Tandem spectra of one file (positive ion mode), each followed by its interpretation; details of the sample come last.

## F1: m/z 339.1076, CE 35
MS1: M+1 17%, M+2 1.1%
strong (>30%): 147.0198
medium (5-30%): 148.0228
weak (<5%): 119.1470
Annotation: Likely siloxane background ion. This scan alone may not settle the call. It comes off at 1109 s.

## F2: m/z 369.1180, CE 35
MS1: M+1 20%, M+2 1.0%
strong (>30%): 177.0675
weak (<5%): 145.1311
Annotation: Best ion formula, uncertain: C17H21O9+. This scan alone may not settle the call. Some main peaks are unassigned, so the spectrum may be mixed. It comes off at 1148 s.

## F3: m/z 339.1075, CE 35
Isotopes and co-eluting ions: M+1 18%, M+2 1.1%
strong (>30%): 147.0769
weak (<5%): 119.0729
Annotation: Likely siloxane background ion. This scan alone may not settle the call. It comes off at 1110 s.

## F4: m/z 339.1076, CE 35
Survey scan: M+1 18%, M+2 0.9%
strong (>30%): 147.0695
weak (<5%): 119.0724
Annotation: Likely siloxane background ion. This scan alone may not settle the call. It comes off at 1113 s.

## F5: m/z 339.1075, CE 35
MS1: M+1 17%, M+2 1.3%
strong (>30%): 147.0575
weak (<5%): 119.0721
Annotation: Likely siloxane background ion. This scan alone may not settle the call. It comes off at 1115 s.

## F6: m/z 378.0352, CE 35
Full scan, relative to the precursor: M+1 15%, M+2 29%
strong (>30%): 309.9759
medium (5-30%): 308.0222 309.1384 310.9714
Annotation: Likely inorganic or metal-containing ion. This scan alone may not settle the call. It comes off at 1110 s.

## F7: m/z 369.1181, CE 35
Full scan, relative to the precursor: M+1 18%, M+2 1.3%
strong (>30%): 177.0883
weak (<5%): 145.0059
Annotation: Best ion formula, uncertain: C17H21O9+. This scan alone may not settle the call. Some main peaks are unassigned, so the spectrum may be mixed. It comes off at 1150 s.

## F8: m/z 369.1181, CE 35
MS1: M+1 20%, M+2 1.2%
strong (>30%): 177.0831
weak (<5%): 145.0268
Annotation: Best ion formula, uncertain: C17H21O9+. This scan alone may not settle the call. Some main peaks are unassigned, so the spectrum may be mixed. It comes off at 1153 s.

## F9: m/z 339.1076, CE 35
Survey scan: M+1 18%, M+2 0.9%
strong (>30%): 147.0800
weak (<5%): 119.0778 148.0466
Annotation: Likely siloxane background ion. This scan alone may not settle the call. It comes off at 1114 s.

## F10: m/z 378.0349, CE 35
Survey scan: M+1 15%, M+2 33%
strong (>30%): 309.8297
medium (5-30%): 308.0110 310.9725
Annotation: Likely inorganic or metal-containing ion. This scan alone may not settle the call. It comes off at 1150 s.

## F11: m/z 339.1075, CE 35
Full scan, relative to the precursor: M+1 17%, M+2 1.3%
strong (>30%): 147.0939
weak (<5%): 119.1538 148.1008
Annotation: Likely siloxane background ion. This scan alone may not settle the call. It comes off at 1115 s.

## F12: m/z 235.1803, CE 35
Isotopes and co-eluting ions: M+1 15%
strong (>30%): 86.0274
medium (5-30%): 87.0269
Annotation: Best ion formula, uncertain: C14H23N2O+. Some main peaks are unassigned, so the spectrum may be mixed. It comes off at 1133 s.

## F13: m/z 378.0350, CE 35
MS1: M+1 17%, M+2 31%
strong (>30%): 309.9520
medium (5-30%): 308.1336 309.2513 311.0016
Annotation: Likely inorganic or metal-containing ion. This scan alone may not settle the call. It comes off at 1152 s.

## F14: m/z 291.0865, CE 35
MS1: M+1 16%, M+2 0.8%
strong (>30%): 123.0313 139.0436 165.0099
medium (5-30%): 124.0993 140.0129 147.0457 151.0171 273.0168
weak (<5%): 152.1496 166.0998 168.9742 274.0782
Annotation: Best ion formula, uncertain: C15H15O6+. This scan alone may not settle the call. Some main peaks are unassigned, so the spectrum may be mixed. It comes off at 1145 s.

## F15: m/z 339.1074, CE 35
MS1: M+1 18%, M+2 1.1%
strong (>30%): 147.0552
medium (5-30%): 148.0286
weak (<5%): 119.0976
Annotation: Likely siloxane background ion. This scan alone may not settle the call. It comes off at 1112 s.

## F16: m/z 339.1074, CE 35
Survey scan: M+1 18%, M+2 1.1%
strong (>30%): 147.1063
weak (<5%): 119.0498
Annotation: Likely siloxane background ion. This scan alone may not settle the call. It comes off at 1111 s.

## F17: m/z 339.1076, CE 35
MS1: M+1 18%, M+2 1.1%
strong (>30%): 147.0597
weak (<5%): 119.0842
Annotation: Likely siloxane background ion. It comes off at 1106 s.

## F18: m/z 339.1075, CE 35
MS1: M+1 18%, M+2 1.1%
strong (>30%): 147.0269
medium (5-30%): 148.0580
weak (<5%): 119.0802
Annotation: Likely siloxane background ion. This scan alone may not settle the call. It comes off at 1110 s.

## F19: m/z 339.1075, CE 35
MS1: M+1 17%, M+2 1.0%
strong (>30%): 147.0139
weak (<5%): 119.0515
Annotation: Likely siloxane background ion. This scan alone may not settle the call. It comes off at 1117 s.

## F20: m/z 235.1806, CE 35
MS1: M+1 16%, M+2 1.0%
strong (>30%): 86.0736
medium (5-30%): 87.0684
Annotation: Best ion formula, uncertain: C14H23N2O+. It comes off at 1129 s.

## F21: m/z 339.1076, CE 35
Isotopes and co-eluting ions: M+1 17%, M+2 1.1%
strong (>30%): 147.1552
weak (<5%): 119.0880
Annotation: Likely siloxane background ion. This scan alone may not settle the call. It comes off at 1108 s.

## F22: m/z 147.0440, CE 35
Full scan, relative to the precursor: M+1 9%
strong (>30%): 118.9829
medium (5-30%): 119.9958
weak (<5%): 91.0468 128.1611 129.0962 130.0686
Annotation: Best ion formula, uncertain: C9H7O2+. This scan alone may not settle the call. Some main peaks are unassigned, so the spectrum may be mixed. It comes off at 1112 s.

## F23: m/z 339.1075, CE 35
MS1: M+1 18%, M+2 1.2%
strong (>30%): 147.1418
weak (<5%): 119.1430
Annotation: Likely siloxane background ion. This scan alone may not settle the call. It comes off at 1105 s.

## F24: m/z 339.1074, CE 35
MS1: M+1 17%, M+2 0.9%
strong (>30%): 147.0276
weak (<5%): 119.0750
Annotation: Likely siloxane background ion. This scan alone may not settle the call. It comes off at 1118 s.

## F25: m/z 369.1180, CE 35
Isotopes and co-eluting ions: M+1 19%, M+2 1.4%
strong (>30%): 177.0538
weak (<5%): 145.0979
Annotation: Best ion formula, uncertain: C17H21O9+. This scan alone may not settle the call. It comes off at 1151 s.
Annotated peaks: 177.0538 C10H9O3+

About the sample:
Listed for the study as a whole: Jatropha curcas, blank sample
Mass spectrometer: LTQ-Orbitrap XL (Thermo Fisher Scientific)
Sample metadata: dev stage: stage 4; tissue: fruit; organism: Jatropha curcas
Data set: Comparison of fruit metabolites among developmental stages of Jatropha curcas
